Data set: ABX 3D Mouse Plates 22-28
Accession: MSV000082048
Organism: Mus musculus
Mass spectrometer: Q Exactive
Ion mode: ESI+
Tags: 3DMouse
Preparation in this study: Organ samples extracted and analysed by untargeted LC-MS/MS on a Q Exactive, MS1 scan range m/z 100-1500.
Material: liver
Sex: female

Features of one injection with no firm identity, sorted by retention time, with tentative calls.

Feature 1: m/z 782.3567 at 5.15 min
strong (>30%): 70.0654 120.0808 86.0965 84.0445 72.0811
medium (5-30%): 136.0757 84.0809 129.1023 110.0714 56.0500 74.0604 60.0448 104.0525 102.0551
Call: By mass alone: 136.0757 C8H10NO+, 129.1023 C6H13N2O+, 120.0808 C8H10N+, 110.0714 C5H8N3+, 102.0551 C4H8NO2+, 86.0965 C5H12N+, 84.0809 C5H10N+, 84.0445 C4H6NO+, 74.0604 C3H8NO+, 72.0811 C4H10N+, 70.0654 C4H8N+, 60.0448 C2H6NO+, 56.0500 C3H6N+.

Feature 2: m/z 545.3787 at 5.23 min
strong (>30%): 58.0656 [C3H8N+] 545.3797 [C28H53N2O8+ (precursor)] 140.1432 [C9H18N+] 342.2644 [C19H36NO4+]
medium (5-30%): 156.1387 [C9H18NO+] 212.1651 [C12H22NO2+] 123.1167 [C9H15+] 498.3802
weak (<5%): 81.0699 [C6H9+] 513.3513 [C27H49N2O7+] 84.0807 249.7419 322.8522 83.0859
Call: Ion C28H53N2O8+, likely [M+H]+ of C28H52N2O8; structure open. Confidence 0.73.
Structure candidates for C28H52N2O8 [M+H]+, most likely first: 0.33 CC1(C)CC(OC(=O)OOC(C)(C)CCC(C)(C)OOC(=O)OC2CC(C)(C)NC(C)(C)C2)CC(C)(C)N1; 0.28 CC1(C)CC(OC(=O)CCCCCCCCC(=O)OC2CC(C)(C)N(OO)C(C)(C)C2)CC(C)(C)N1OO; 0.39 not listed

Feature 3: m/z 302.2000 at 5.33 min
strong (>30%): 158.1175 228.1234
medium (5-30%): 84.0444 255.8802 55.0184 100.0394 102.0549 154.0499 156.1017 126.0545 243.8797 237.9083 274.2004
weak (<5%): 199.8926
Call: By mass alone: 102.0549 C4H8NO2+, 100.0394 C4H6NO2+, 84.0444 C4H6NO+, 55.0184 C3H3O+.

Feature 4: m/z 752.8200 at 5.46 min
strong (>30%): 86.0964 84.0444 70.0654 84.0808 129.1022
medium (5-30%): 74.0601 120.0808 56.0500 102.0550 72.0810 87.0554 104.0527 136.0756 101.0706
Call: By mass alone: 136.0756 C8H10NO+, 129.1022 C6H13N2O+, 120.0808 C8H10N+, 102.0550 C4H8NO2+, 101.0706 C4H9N2O+, 87.0554 C3H7N2O+, 86.0964 C5H12N+, 84.0808 C5H10N+, 84.0444 C4H6NO+, 74.0601 C3H8NO+, 72.0810 C4H10N+, 70.0654 C4H8N+, 56.0500 C3H6N+.

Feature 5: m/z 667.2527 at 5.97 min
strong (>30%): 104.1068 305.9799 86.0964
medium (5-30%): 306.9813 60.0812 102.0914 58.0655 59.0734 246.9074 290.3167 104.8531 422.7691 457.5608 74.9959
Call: By mass alone: 104.1068 C5H14NO+, 102.0914 C5H12NO+, 86.0964 C5H12N+, 60.0812 C3H10N+, 58.0655 C3H8N+.

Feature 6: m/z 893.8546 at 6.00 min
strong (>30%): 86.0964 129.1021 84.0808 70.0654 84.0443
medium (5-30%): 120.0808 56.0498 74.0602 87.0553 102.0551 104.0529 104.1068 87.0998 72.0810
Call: By mass alone: 129.1021 C6H13N2O+, 120.0808 C8H10N+, 104.1068 C5H14NO+, 102.0551 C4H8NO2+, 87.0553 C3H7N2O+, 86.0964 C5H12N+, 84.0808 C5H10N+, 84.0443 C4H6NO+, 74.0602 C3H8NO+, 72.0810 C4H10N+, 70.0654 C4H8N+, 56.0498 C3H6N+.

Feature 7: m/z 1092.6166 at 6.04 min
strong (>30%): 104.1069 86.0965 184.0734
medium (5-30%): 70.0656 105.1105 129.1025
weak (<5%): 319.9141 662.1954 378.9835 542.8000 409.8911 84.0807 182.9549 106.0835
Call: By mass alone: 129.1025 C6H13N2O+, 104.1069 C5H14NO+, 86.0965 C5H12N+, 70.0656 C4H8N+.

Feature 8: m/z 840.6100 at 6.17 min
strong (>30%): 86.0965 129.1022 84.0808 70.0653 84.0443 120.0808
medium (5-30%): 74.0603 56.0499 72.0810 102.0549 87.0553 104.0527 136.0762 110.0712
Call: By mass alone: 136.0762 C8H10NO+, 129.1022 C6H13N2O+, 120.0808 C8H10N+, 110.0712 C5H8N3+, 102.0549 C4H8NO2+, 87.0553 C3H7N2O+, 86.0965 C5H12N+, 84.0808 C5H10N+, 84.0443 C4H6NO+, 74.0603 C3H8NO+, 72.0810 C4H10N+, 70.0653 C4H8N+, 56.0499 C3H6N+.

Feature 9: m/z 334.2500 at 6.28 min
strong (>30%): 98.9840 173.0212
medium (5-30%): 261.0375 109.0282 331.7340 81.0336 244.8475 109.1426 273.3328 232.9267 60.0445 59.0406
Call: By mass alone: 109.0282 C6H5O2+, 81.0336 C5H5O+, 60.0445 C2H6NO+.

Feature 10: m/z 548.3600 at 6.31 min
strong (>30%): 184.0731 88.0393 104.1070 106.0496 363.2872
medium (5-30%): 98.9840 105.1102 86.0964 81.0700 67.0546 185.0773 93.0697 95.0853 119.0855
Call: By mass alone: 119.0855 C9H11+, 106.0496 C3H8NO3+, 104.1070 C5H14NO+, 95.0853 C7H11+, 93.0697 C7H9+, 88.0393 C3H6NO2+, 86.0964 C5H12N+, 81.0700 C6H9+, 67.0546 C5H7+.

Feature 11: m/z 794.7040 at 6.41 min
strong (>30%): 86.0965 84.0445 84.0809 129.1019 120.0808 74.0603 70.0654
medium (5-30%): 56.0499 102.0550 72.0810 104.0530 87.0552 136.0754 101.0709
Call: By mass alone: 136.0754 C8H10NO+, 120.0808 C8H10N+, 102.0550 C4H8NO2+, 101.0709 C4H9N2O+, 87.0552 C3H7N2O+, 86.0965 C5H12N+, 84.0809 C5H10N+, 84.0445 C4H6NO+, 74.0603 C3H8NO+, 72.0810 C4H10N+, 70.0654 C4H8N+, 56.0499 C3H6N+.

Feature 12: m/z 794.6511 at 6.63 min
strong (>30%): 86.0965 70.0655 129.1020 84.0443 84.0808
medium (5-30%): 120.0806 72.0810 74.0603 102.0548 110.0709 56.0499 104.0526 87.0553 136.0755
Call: By mass alone: 136.0755 C8H10NO+, 129.1020 C6H13N2O+, 120.0806 C8H10N+, 110.0709 C5H8N3+, 102.0548 C4H8NO2+, 87.0553 C3H7N2O+, 86.0965 C5H12N+, 84.0808 C5H10N+, 84.0443 C4H6NO+, 74.0603 C3H8NO+, 72.0810 C4H10N+, 70.0655 C4H8N+, 56.0499 C3H6N+.

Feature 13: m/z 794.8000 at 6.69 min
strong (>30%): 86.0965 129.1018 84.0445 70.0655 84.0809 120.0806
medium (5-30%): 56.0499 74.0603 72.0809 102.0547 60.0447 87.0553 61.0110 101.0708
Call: By mass alone: 120.0806 C8H10N+, 102.0547 C4H8NO2+, 101.0708 C4H9N2O+, 87.0553 C3H7N2O+, 86.0965 C5H12N+, 84.0809 C5H10N+, 84.0445 C4H6NO+, 74.0603 C3H8NO+, 72.0809 C4H10N+, 70.0655 C4H8N+, 60.0447 C2H6NO+, 56.0499 C3H6N+.

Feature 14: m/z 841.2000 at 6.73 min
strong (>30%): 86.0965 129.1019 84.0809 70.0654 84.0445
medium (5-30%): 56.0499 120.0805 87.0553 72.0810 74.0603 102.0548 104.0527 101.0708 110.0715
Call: By mass alone: 129.1019 C6H13N2O+, 120.0805 C8H10N+, 110.0715 C5H8N3+, 102.0548 C4H8NO2+, 101.0708 C4H9N2O+, 87.0553 C3H7N2O+, 86.0965 C5H12N+, 84.0809 C5H10N+, 84.0445 C4H6NO+, 74.0603 C3H8NO+, 72.0810 C4H10N+, 70.0654 C4H8N+, 56.0499 C3H6N+.

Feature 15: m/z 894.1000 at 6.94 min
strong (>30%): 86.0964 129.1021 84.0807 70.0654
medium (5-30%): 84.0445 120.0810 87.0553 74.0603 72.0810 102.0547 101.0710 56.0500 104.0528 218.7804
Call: By mass alone: 129.1021 C6H13N2O+, 120.0810 C8H10N+, 102.0547 C4H8NO2+, 101.0710 C4H9N2O+, 87.0553 C3H7N2O+, 86.0964 C5H12N+, 84.0807 C5H10N+, 84.0445 C4H6NO+, 74.0603 C3H8NO+, 72.0810 C4H10N+, 70.0654 C4H8N+, 56.0500 C3H6N+.

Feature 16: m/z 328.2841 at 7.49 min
strong (>30%): 90.0549
medium (5-30%): 95.0157 57.0702 71.0857 176.9852 202.9923 126.9884 126.0958 203.8162 216.1631 103.9597
Call: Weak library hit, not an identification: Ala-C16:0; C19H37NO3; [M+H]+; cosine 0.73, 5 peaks. Formula candidates: C19H38NO3+ 0.62. The first would be C19H37NO3 as [M+H]+. If C19H38NO3+: peaks explained: 90.0549 C3H8NO2+, 71.0857 C5H11+, 57.0702 C4H9+.

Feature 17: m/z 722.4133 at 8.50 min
strong (>30%): 213.1251 [C13H18NaO+] 191.1429 [C13H19O+] 135.0805 [C9H11O+]
medium (5-30%): 532.2811 149.0960 [C10H13O+] 184.0733 [C10H11NNaO+] 163.1476 [C12H19+] 722.4111 [C42H57N3NaO6+ (precursor)]
weak (<5%): 214.1269 304.8026 409.7033 226.8284 204.2358 164.0472
Call: Ion C42H57N3NaO6+, likely [M+Na]+ of C42H57N3O6; structure open. Confidence 0.74.
Structure candidates for C42H57N3O6 [M+Na]+, most likely first: 0.29 Antioxidant TH-1790, Cc1cc(C(C)(C)C)c(O)c(C)c1Cn1c(=O)n(Cc2c(C)cc(C(C)(C)C)c(O)c2C)c(=O)n(Cc2c(C)cc(C(C)(C)C)c(O)c2C)c1=O; 0.10 CCCCc1cc(C)c(Cn2c(=O)n(Cc3c(C)cc(CCCC)c(O)c3C)c(=O)n(Cc3c(C)cc(CCCC)c(O)c3C)c2=O)c(C)c1O; 0.05 Cc1cc(CC(C)C)c(O)c(C)c1Cn1c(=O)n(Cc2c(C)cc(CC(C)C)c(O)c2C)c(=O)n(Cc2c(C)cc(CC(C)C)c(O)c2C)c1=O; 0.04 Cc1c(O)cc(C(C)(C)C)c(C)c1Cn1c(=O)n(Cc2c(C)c(O)cc(C(C)(C)C)c2C)c(=O)n(Cc2c(C)c(O)cc(C(C)(C)C)c2C)c1=O; 0.03 CC(C)c1cc(Cn2c(=O)n(Cc3cc(C(C)C)c(O)c(C(C)C)c3)c(=O)n(Cc3cc(C(C)C)c(O)c(C(C)C)c3)c2=O)cc(C(C)C)c1O; 0.49 not listed

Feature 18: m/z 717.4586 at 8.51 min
strong (>30%): 191.1429 [C13H19O+ from *Cc1c(C)cc(C(C)(C)C)c(O)c1C]
medium (5-30%): 135.0804 [C9H11O+] 149.0959 [C10H13O+] 163.1481 [C12H19+]
weak (<5%): 192.1464
Call: Likely Antioxidant TH-1790, Cc1cc(C(C)(C)C)c(O)c(C)c1Cn1c(=O)n(Cc2c(C)cc(C(C)(C)C)c(O)c2C)c(=O)n(Cc2c(C)cc(C(C)(C)C)c(O)c2C)c1=O (C42H57N3O6, [M+NH4]+). Confidence 0.82.
Structure candidates for C42H57N3O6 [M+NH4]+, most likely first: 0.82 Antioxidant TH-1790, Cc1cc(C(C)(C)C)c(O)c(C)c1Cn1c(=O)n(Cc2c(C)cc(C(C)(C)C)c(O)c2C)c(=O)n(Cc2c(C)cc(C(C)(C)C)c(O)c2C)c1=O; 0.18 not listed

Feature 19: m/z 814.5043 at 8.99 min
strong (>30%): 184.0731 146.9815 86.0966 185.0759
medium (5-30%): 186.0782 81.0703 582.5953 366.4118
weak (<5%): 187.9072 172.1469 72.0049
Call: By mass alone: 86.0966 C5H12N+, 81.0703 C6H9+.

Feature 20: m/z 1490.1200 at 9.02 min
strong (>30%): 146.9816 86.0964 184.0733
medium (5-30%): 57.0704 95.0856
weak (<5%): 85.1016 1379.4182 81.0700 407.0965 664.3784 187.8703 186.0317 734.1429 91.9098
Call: By mass alone: 95.0856 C7H11+, 86.0964 C5H12N+, 57.0704 C4H9+.

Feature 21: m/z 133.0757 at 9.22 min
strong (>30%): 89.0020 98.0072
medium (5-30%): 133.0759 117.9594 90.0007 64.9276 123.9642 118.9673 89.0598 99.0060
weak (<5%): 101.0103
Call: Ion formula probably C8H9N2+. Another ion of the same compound would help confirm this. Much of the strong signal is not assigned to this ion.

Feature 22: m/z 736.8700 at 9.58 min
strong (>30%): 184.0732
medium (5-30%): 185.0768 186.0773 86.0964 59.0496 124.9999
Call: By mass alone: 86.0964 C5H12N+, 59.0496 C3H7O+.
